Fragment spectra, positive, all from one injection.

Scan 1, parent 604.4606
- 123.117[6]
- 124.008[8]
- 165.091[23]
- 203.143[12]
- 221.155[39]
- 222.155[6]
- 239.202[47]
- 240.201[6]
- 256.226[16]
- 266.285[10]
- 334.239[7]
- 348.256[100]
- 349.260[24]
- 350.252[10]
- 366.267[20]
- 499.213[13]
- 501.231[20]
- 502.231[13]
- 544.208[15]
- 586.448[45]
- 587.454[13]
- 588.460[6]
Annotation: Tentatively CCCCCC=CCCCCCCC(O)C(=O)NC(CS(=O)(=O)O)C(O)CCCCCCCCCCCCCCC or a related isomer (C33H65NO6S, [M+H]+). Class: Fatty Acyls. Eluted at 545 s.
Structure candidates for C33H65NO6S [M+H]+, most likely first: CCCCCC=CCCCCCCC(O)C(=O)NC(CS(=O)(=O)O)C(O)CCCCCCCCCCCCCCC, p=0.10 | CC(C)CCCCCCCCCCCCC(O)C(CS(=O)(=O)O)NC(=O)C(=O)CCCCCCCCCCC(C)C, p=0.03 | none of these, p=0.87
Annotated peaks: 586.448 C33H64NO5S+ loss of H2O | 366.267 C18H40NO4S+ | 350.252 C17H36NO6+ | 348.256 C18H38NO3S+ | 334.239 C17H36NO3S+ | 266.285 C18H36N+ | 256.226 C15H30NO2+ | 203.143 C14H19O+ | 165.091 C10H13O2+ | 123.117 C9H15+

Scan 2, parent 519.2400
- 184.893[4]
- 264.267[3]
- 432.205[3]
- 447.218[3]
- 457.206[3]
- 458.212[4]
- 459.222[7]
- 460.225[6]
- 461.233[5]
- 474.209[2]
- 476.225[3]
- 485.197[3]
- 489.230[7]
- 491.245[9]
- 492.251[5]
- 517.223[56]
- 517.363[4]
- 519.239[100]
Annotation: Ion formula probably C32H31N4O3+. Eluted at 601 s.

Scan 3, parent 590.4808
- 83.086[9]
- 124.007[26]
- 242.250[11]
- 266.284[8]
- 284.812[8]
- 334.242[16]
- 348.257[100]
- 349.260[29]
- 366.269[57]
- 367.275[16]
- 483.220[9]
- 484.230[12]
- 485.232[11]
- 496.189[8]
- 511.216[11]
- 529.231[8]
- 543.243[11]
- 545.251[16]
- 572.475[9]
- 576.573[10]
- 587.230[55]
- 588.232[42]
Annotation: Likely 3-hydroxy-2-(pentadecanoylamino)octadecane-1-sulfonic acid, CCCCCCCCCCCCCCCC(O)C(CS(=O)(=O)O)NC(=O)CCCCCCCCCCCCCC or a close isomer (C33H67NO5S, [M+H]+). Eluted at 587 s.

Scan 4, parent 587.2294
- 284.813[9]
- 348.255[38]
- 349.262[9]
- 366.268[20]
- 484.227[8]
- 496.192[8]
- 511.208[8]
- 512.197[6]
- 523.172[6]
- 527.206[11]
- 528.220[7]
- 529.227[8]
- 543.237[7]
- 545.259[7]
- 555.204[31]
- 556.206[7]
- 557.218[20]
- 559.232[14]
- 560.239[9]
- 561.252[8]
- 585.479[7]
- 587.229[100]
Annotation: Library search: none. Formula: undetermined. Precursor loses CO to 559.232, CH2O to 557.218, CH4O to 555.204, C2H4O2 to 527.206. Eluted at 611 s.

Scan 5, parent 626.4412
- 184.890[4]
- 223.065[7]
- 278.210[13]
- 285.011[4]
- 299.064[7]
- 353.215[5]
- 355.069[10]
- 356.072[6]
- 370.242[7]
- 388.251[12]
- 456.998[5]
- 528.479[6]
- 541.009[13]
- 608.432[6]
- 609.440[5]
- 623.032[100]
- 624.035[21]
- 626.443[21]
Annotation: Ion formula probably C33H65NNaO6S+. Another ion of the same compound would help confirm this. Much of the strong signal is not assigned to this ion. Eluted at 560 s.

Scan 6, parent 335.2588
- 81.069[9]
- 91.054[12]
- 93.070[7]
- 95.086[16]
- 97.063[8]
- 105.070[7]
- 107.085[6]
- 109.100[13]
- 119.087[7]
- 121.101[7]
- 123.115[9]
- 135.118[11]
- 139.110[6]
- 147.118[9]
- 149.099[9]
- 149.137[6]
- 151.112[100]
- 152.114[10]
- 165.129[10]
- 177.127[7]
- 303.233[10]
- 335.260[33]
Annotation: Ion C21H35O3+, likely [M+H]+ of C21H34O3; structure open. Eluted at 544 s.
Structure candidates for C21H34O3 [M+H]+, most likely first: CCCc1oc(C=CCCCCCCCCC(=O)OC)c(C)c1C (in silico), p=0.16 | COC(=O)CC(C)CCC1(C)C2=C(CCC1C)C(C)(C)C(=O)CC2, p=0.03 | none of these, p=0.81
Annotated peaks: 335.260 precursor | 303.233 C20H31O2+ loss of CH4O | 177.127 C12H17O+ loss of C9H18O2 | 151.112 C10H15O+ loss of C11H20O2 | 135.118 C10H15+ | 121.101 C9H13+ | 107.085 C8H11+ | 105.070 C8H9+ | 95.086 C7H11+ | 93.070 C7H9+ | 91.054 C7H7+ | 81.069 C6H9+

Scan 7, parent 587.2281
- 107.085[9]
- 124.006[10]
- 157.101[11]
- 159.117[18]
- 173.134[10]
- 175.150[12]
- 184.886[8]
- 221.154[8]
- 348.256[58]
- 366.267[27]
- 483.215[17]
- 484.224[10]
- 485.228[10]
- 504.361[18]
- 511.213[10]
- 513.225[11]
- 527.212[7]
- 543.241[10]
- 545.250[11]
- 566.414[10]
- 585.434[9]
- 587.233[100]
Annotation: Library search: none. Formula: undetermined. Precursor loses C2H2O3 to 513.225. Small ions: 159.117 C12H15+, 157.101 C12H13+, 107.085 C8H11+. Eluted at 566 s.

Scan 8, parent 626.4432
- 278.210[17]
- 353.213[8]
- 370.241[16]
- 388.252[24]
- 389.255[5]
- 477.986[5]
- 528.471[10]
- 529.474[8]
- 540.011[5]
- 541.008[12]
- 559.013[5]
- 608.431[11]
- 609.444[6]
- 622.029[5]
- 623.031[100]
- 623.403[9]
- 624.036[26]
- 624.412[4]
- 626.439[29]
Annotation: Ion formula C33H65NNaO6S+; adduct and structure open. Another ion of the same compound would help confirm this. Much of the strong signal is not assigned to this ion. Eluted at 534 s.

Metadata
Source: Kyphosus vaigiensis
Mass spectrometer: maXis
Preparation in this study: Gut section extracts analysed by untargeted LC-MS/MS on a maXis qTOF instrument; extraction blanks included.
Setting: farmed
Material: gut (foregut or midgut)
Treatment: Sargassum diet
Data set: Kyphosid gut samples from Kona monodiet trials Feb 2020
